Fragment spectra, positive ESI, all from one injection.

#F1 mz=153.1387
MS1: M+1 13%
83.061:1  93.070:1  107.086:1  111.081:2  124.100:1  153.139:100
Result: Best ion formula, uncertain: C9H17N2+. Observed at 1350 s. Energy setting: 30.
Peak formulas, by exact mass: m/z 83.061 C4H7N2+ (loss of C5H10); m/z 93.070 C7H9+ (loss of C2H8N2); m/z 107.086 C8H11+ (loss of CH6N2); m/z 153.139 C9H17N2+ (precursor)

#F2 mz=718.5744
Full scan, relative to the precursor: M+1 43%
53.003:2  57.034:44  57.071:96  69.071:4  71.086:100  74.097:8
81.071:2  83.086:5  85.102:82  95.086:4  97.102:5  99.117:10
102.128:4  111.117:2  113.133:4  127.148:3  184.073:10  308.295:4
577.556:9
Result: Best ion formula, uncertain: C40H81NO7P+. Class: Glycerophospholipids. Observed at 1353 s. Energy setting: 30.
Peak formulas, by exact mass: m/z 57.034 C3H5O+; m/z 57.071 C4H9+; m/z 69.071 C5H9+; m/z 71.086 C5H11+; m/z 74.097 C4H12N+; m/z 83.086 C6H11+; m/z 85.102 C6H13+; m/z 95.086 C7H11+; m/z 97.102 C7H13+; m/z 99.117 C7H15+; m/z 184.073 C5H15NO4P+; m/z 308.295 C20H38NO+; m/z 577.556 C38H73O3+ (loss of C2H8NO4P)

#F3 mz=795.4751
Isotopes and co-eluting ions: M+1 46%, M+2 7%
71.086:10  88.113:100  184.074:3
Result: Fragments with one fitting formula: 88.113 C5H14N+, 71.086 C5H11+. No formula scored well. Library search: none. Observed at 1354 s. Energy setting: 30.

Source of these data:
Organism: Homo sapiens
Mass spectrometer: Thermo Q Exactive Orbitrap
Extract: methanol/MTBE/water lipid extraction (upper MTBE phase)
Material: pancreatic cancer cells
Strain: MiaPaCa-2
Sample: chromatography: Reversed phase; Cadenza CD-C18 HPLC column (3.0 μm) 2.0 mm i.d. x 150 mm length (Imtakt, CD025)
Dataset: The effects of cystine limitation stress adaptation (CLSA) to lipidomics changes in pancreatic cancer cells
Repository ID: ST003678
